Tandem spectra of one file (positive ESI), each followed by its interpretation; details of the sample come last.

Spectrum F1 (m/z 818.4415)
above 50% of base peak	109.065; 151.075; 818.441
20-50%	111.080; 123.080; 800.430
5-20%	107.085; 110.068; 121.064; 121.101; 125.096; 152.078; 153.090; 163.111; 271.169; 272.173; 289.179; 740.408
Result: Losses from the precursor: H2O to 800.430. Small ions: 121.101 C9H13+, 107.085 C8H11+. No formula scored well. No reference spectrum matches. Observed at 14.5 min.

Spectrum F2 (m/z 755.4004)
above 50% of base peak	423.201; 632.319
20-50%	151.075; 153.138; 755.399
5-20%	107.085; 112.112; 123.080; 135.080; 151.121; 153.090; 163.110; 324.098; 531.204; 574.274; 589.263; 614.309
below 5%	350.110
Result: Small ions: 112.112 C7H14N+. Ranked ion formulas (unconfirmed): C43H55N4O8+, score 0.10. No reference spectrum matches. Observed at 12.0 min.

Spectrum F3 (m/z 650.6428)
above 50% of base peak	284.294 [C18H38NO+]; 632.631 [C42H82NO2+ (loss of H2O)]
20-50%	266.284 [C18H36N+]
5-20%	109.100 [C8H13+]; 111.116 [C8H15+]; 123.116 [C9H15+]; 128.105; 137.130; 254.283 [C17H36N+]; 267.280; 268.300 [C18H38N+]; 302.305 [C18H40NO2+]; 614.618 [C42H80NO+ (loss of 2 H2O)]
below 5%	142.119; 212.198; 264.267; 283.285; 366.371
Result: A weak lead: Cer 42:1;O2, C42H83NO3, [M+H]+. Estimated probability 0.64. Observed at 19.5 min.

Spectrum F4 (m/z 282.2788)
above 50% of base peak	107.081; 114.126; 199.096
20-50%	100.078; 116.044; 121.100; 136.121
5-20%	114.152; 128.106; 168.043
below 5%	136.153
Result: Ion formula probably C18H36NO+. Some main peaks are unassigned, so the spectrum may be mixed. Observed at 20.2 min.

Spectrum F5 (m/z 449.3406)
above 50% of base peak	171.080 [C12H11O+]; 187.074 [C12H11O2+]
20-50%	147.043 [C9H7O2+]; 195.080 [C14H11O+]; 197.057; 199.074 [C13H11O2+]; 207.117 [C16H15+]; 209.095 [C15H13O+]; 211.074 [C14H11O2+]; 221.093 [C16H13O+]; 223.113; 224.082; 224.107; 225.092 [C15H13O2+]; 227.108 [C15H15O2+]; 235.110 [C17H15O+]; 238.098; 253.119
Result: C31H45O2+; most likely C31H44O2 as [M+H]+. No structure assigned. Likely class: Prenol lipids. Estimated probability 0.72. Observed at 19.5 min.
Possible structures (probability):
- 9% Phytonadione epoxide, (E,2S,3R)-, CC(=CCC12OC1(C)C(=O)c1ccccc1C2=O)CCCC(C)CCCC(C)CCCC(C)C as [M+H-H2O]+
- 6% CC(C=CCC(C)CCCC(C)CCCC(C)C)=CC=C1C(=O)c2ccccc2C(=O)C1C as [M+H]+ (in silico)
- 3% C#CC(C)(CCCC(C)CCCC(C)CCCC(C)C)C1=C(C)C(=O)c2ccccc2C1=O as [M+H]+
- 82% none of these

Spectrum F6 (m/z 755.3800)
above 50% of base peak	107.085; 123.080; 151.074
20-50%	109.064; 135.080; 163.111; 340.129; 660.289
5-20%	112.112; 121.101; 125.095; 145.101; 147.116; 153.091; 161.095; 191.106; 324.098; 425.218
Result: Small ions: 147.116 C11H15+, 145.101 C11H13+, 121.101 C9H13+, 112.112 C7H14N+, 107.085 C8H11+. No formula scored well. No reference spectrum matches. Observed at 16.4 min.

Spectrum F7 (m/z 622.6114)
above 50% of base peak	264.268 [C18H34N+]
20-50%	236.235 [C16H30N+]; 254.243
5-20%	224.233; 270.280 [C17H36NO+]; 282.282; 353.233; 368.377; 497.418; 499.313; 553.032; 568.135; 616.022
below 5%	213.773; 236.728; 343.829; 355.848; 499.243
Result: Likely the lipid Cer 40:1;O2 (C40H79NO3, [M+H]+). Estimated probability 0.73. Observed at 23.7 min.

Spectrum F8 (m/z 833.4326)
above 50% of base peak	833.431 [C45H61N4O11+ precursor]
5-20%	109.064 [C7H9O+]; 111.079 [C7H11O+]; 123.080 [C8H11O+]; 125.096 [C8H13O+]; 151.075 [C9H11O2+]; 748.342 [C40H50N3O11+ (loss of C5H11N)]; 815.421 [C45H59N4O10+ (loss of H2O)]
below 5%	107.084 [C8H11+]; 109.100 [C8H13+]; 121.099; 137.097 [C9H13O+]; 153.092 [C9H13O2+]; 161.095 [C11H13O+]; 177.091 [C11H13O2+]; 191.104; 730.335 [C40H48N3O10+]; 755.400 [C43H55N4O8+ (loss of C2H6O3)]
Result: Tentatively 27-O-demethylrifabutin, CC(=O)OC1C(C)C(O)C=COC2(C)Oc3c(C)c(O)c4c(O)c(c5c(c4c3C2=O)NC2(CCN(CC(C)C)CC2)N=5)=NC(=O)C(C)=CC=CC(C)C(O)C(C)C(O)C1C or a related isomer (C45H60N4O11, [M+H]+). Estimated probability 0.52. Observed at 13.1 min.
Possible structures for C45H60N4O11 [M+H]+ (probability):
- 24% 27-O-demethylrifabutin, CC(=O)OC1C(C)C(O)C=COC2(C)Oc3c(C)c(O)c4c(O)c(c5c(c4c3C2=O)NC2(CCN(CC(C)C)CC2)N=5)=NC(=O)C(C)=CC=CC(C)C(O)C(C)C(O)C1C
- 14% COC1C=COC2(C)Oc3c(C)c(O)c4c(O)c(c5c(c4c3C2=O)NC2(CCN(CC(C)C)CC2)N=5)=NC(=O)C(C)=CC=CC(C)C(O)C(C)C(O)C(C)C(OC(C)=O)C1
- 7% COC1C=COC2(C)Oc3c(C)c(O)c4c(O)c(c5c(c4c3C2=O)=NC2(CCN(C(C)C)CC2)N=5)NC(=O)C(C)=CC=CC(C)C(O)C(C)C(O)C(C)C(OC(C)=O)C1C
- 6% CCCN1CCC2(CC1)N=c1c3c(O)c4c(O)c(C)c5c(c4c1=N2)C(=O)C(C)(OC=CC(OC)C(C)C(OC(C)=O)C(C)C(O)C(C)C(O)C(C)C=CC=C(C)C(=O)N3)O5
- 49% none of these

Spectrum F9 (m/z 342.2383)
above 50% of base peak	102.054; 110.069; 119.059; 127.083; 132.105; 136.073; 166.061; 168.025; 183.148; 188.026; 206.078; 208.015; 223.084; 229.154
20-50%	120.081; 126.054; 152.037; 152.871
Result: Small ions: 120.081 C8H10N+, 102.054 C4H8NO2+. Often a marker: 120.081 (phenylalanine immonium); isomers are possible. No formula scored well. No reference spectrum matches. Observed at 6.9 min.

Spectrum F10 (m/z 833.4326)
above 50% of base peak	833.431 [C45H61N4O11+ precursor]
20-50%	151.074 [C9H11O2+]
5-20%	109.064 [C7H9O+]; 111.079 [C7H11O+]; 123.080 [C8H11O+]; 125.096 [C8H13O+]; 815.418 [C45H59N4O10+ (loss of H2O)]
below 5%	107.085 [C8H11+]; 112.110 [C7H14N+]; 121.101 [C9H13+]; 153.090 [C9H13O2+]; 161.095 [C11H13O+]; 177.092 [C11H13O2+]; 271.168 [C18H23O2+]; 289.180 [C18H25O3+]; 591.277; 730.327 [C40H48N3O10+]; 748.344 [C40H50N3O11+ (loss of C5H11N)]
Result: Tentatively 27-O-demethylrifabutin, CC(=O)OC1C(C)C(O)C=COC2(C)Oc3c(C)c(O)c4c(O)c(c5c(c4c3C2=O)NC2(CCN(CC(C)C)CC2)N=5)=NC(=O)C(C)=CC=CC(C)C(O)C(C)C(O)C1C or a related isomer (C45H60N4O11, [M+H]+). Estimated probability 0.52. Observed at 12.4 min.
Possible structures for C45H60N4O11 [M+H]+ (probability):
- 24% 27-O-demethylrifabutin, CC(=O)OC1C(C)C(O)C=COC2(C)Oc3c(C)c(O)c4c(O)c(c5c(c4c3C2=O)NC2(CCN(CC(C)C)CC2)N=5)=NC(=O)C(C)=CC=CC(C)C(O)C(C)C(O)C1C
- 14% COC1C=COC2(C)Oc3c(C)c(O)c4c(O)c(c5c(c4c3C2=O)NC2(CCN(CC(C)C)CC2)N=5)=NC(=O)C(C)=CC=CC(C)C(O)C(C)C(O)C(C)C(OC(C)=O)C1
- 7% COC1C=COC2(C)Oc3c(C)c(O)c4c(O)c(c5c(c4c3C2=O)=NC2(CCN(C(C)C)CC2)N=5)NC(=O)C(C)=CC=CC(C)C(O)C(C)C(O)C(C)C(OC(C)=O)C1C
- 6% CCCN1CCC2(CC1)N=c1c3c(O)c4c(O)c(C)c5c(c4c1=N2)C(=O)C(C)(OC=CC(OC)C(C)C(OC(C)=O)C(C)C(O)C(C)C(O)C(C)C=CC=C(C)C(=O)N3)O5
- 49% none of these

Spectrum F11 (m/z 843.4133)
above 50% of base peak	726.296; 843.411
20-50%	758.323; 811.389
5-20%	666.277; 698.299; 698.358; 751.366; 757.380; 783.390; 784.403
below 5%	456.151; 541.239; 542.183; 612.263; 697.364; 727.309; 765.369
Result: Losses from the precursor: CH4O to 811.389, C2H4O2 to 783.390. No formula scored well. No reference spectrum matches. Observed at 10.7 min.

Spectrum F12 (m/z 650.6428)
above 50% of base peak	266.284 [C18H36N+]; 284.292 [C18H38NO+]; 632.633 [C42H82NO2+ (loss of H2O)]
20-50%	263.255; 265.268; 302.296; 566.249
5-20%	141.130; 173.086; 254.251; 264.269 [C18H34N+]; 268.298 [C18H38N+]; 285.275 [C18H37O2+]; 459.257; 610.625; 614.626 [C42H80NO+ (loss of 2 H2O)]; 633.132; 633.648
Result: C42H84NO3+; most likely C42H83NO3 as [M+H]+. No structure assigned. Likely class: Sphingolipids. Estimated probability 0.98. Observed at 23.8 min.

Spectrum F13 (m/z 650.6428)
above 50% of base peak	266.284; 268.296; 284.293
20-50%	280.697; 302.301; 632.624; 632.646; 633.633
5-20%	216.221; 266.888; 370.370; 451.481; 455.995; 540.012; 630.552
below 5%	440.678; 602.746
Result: C42H84NO3+; most likely C42H83NO3 as [M+H]+. No structure assigned. Observed at 24.6 min.

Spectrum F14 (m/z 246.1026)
above 50% of base peak	102.034 [C7H4N+]; 118.064 [C8H8N+]; 129.043; 218.082; 219.090 [C15H11N2+ (loss of HCN)]; 229.074 [C16H9N2+ (loss of NH3)]; 246.102 [C16H12N3+ precursor]
20-50%	103.053 [C8H7+]; 113.018; 116.051; 117.057; 120.081; 121.084; 144.067; 165.068 [C13H9+ (loss of C3H3N3)]; 192.081 [C14H10N+ (loss of C2H2N2)]; 201.056; 202.066
Result: C16H12N3+; most likely C16H11N3 as [M+H]+. No structure assigned. Estimated probability 0.99. Observed at 10.1 min.
Possible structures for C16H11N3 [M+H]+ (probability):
- 10% 2-(4-phenylpyrazol-1-yl)benzonitrile, N#Cc1ccccc1-n1cc(-c2ccccc2)cn1
- 9% Paprotrain, N#CC(=Cc1cccnc1)c1c[nH]c2ccccc12
- 81% none of these

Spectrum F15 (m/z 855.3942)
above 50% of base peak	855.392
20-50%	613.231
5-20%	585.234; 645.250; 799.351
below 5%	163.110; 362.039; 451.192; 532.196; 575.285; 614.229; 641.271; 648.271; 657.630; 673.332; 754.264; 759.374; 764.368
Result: No formula scored well. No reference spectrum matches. Observed at 14.8 min.

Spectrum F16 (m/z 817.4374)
above 50% of base peak	151.075 [C9H11O2+]; 817.438 [C45H61N4O10+ precursor]
20-50%	109.064 [C7H9O+]; 111.080 [C7H11O+]; 123.080 [C8H11O+]; 125.096 [C8H13O+]; 799.426 [C45H59N4O9+ (loss of H2O)]
5-20%	107.085 [C8H11+]; 109.101 [C8H13+]; 121.064 [C8H9O+]; 121.101 [C9H13+]; 135.080 [C9H11O+]; 153.090 [C9H13O2+]; 163.111 [C11H15O+]; 191.106 [C12H15O2+]; 271.169 [C18H23O2+]; 289.179 [C18H25O3+]; 323.102 [C18H15N2O4+]
Result: Ion formula probably C45H61N4O10+. Estimated probability 0.76. Observed at 14.7 min.
Possible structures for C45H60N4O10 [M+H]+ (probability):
- 9% CC(=O)OC1C(C)C(O)C=COC2(C)Oc3c(C)c(O)c4cc(c5c(c4c3C2=O)NC2(CCN(CC(C)C)CC2)N=5)=NC(=O)C(C)=CC=CC(C)C(O)C(C)C(O)C1C (in silico)
- 4% CC(=O)OC1C(C)C(O)C=COC2(C)Oc3c(C)c(O)c4cc(c5c(c4c3C2=O)=NC2(CCN(CC(C)C)CC2)N=5)NC(=O)C(C)=CC=CC(C)C(O)C(C)C(O)C1C (in silico)
- 4% COC1C=COC2(C)Oc3c(C)c(O)c4c(O)c(c5c(c4c3C2=O)=NC2(CCN(CC(C)C)CC2)N=5)NC(=O)C(C)=CC=CC(C)CC(C)C(O)C(C)C(OC=O)C1C
- 83% none of these

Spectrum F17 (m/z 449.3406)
above 50% of base peak	171.079 [C12H11O+]; 187.074 [C12H11O2+]
20-50%	143.084 [C11H11+]; 193.101 [C15H13+]; 195.079 [C14H11O+]; 199.076 [C13H11O2+]; 225.093; 238.098
5-20%	133.028 [C8H5O2+]; 155.084 [C12H11+]; 179.085 [C14H11+]; 183.080 [C13H11O+]; 197.094 [C14H13O+]; 207.115 [C16H15+]; 211.074 [C14H11O2+]; 213.088 [C14H13O2+]; 221.099; 224.080
Result: C31H45O2+; most likely C31H44O2 as [M+H]+. No structure assigned. Likely class: Prenol lipids. Estimated probability 0.74. Observed at 18.6 min.
Possible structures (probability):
- 9% Phytonadione epoxide, (E,2S,3R)-, CC(=CCC12OC1(C)C(=O)c1ccccc1C2=O)CCCC(C)CCCC(C)CCCC(C)C as [M+H-H2O]+
- 6% CC(C=CCC(C)CCCC(C)CCCC(C)C)=CC=C1C(=O)c2ccccc2C(=O)C1C as [M+H]+ (in silico)
- 3% C#CC(C)(CCCC(C)CCCC(C)CCCC(C)C)C1=C(C)C(=O)c2ccccc2C1=O as [M+H]+
- 82% none of these

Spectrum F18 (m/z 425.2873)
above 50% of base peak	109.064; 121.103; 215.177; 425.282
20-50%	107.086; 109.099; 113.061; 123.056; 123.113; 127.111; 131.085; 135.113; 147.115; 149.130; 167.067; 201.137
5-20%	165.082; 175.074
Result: Small ions: 131.085 C10H11+, 107.086 C8H11+. No formula scored well. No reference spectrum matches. Observed at 20.2 min.

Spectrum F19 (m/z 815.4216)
above 50% of base peak	815.422 [C45H59N4O10+ precursor]
20-50%	755.400 [C43H55N4O8+ (loss of C2H4O2)]
5-20%	112.112 [C7H14N+]; 123.080 [C8H11O+]; 151.075 [C9H11O2+]; 730.332 [C40H48N3O10+ (loss of C5H11N)]; 797.408 [C45H57N4O9+ (loss of H2O)]
below 5%	107.085 [C8H11+]; 135.079 [C9H11O+]; 153.090 [C9H13O2+]; 163.111 [C11H15O+]; 191.106 [C12H15O2+]; 322.081 [C17H12N3O4+]; 338.112 [C18H16N3O4+]; 423.202; 573.269; 632.317; 737.390 [C43H53N4O7+ (loss of C2H6O3)]
Result: C45H59N4O10+; most likely C45H58N4O10 as [M+H]+. No structure assigned. Estimated probability 0.89. Observed at 12.2 min.
Possible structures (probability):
- 7% CC(=O)OC1C(C)CC=COC2(C)Oc3c(C)c(O)c4c(O)c(c5c(c4c3C2=O)=NC2(CCN(CC(C)C)CC2)N=5)NC(=O)C(C)=CCCC(C)C23OC(O2)(C1C)C3C as [M+H]+
- 6% 27-O-demethylrifabutin, CC(=O)OC1C(C)C(O)C=COC2(C)Oc3c(C)c(O)c4c(O)c(c5c(c4c3C2=O)NC2(CCN(CC(C)C)CC2)N=5)=NC(=O)C(C)=CC=CC(C)C(O)C(C)C(O)C1C as [M+H-H2O]+
- 5% CC(=O)OC1C(C)CC=COC2(C)Oc3c(C)c(O)c4c(O)c(c5c(c4c3C2=O)NC2(CCN(CC(C)C)CC2)N=5)=NC(=O)C(C)=CC=CC(C)C(O)C(C)C(=O)C1C as [M+H]+ (in silico)
- 82% none of these

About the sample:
Source given for the study: Environmental
Instrument: Agilent 6545 LC/Q-TOF
Study design: Ex vivo communities derived from human microbiome samples were incubated with a range of drugs to study microbial drug metabolism. Runs cover drug incubations in several donor communities and in GAM medium with each drug.
Treatment: Rifabutin
Medium: GAM medium
Dataset: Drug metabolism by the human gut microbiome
